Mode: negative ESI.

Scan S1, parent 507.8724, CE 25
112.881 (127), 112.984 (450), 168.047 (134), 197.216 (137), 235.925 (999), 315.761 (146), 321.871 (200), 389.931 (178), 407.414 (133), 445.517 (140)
Reads as inorganic or metal-containing ion. This scan alone may not settle the call. Eluted at 1231 s.

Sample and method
Source: Mus musculus
Mass spectrometer: Thermo Q Exactive Plus Orbitrap
Preparation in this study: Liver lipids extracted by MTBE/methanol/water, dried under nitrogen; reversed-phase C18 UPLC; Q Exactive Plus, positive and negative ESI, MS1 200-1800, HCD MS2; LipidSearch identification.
Material: liver
Time: 16 weeks
Genotype: LBP overexpression knock-in (LBP KI/KI)
Treatment: high-fat diet
Method: negative mode, reversed phase C18
Project: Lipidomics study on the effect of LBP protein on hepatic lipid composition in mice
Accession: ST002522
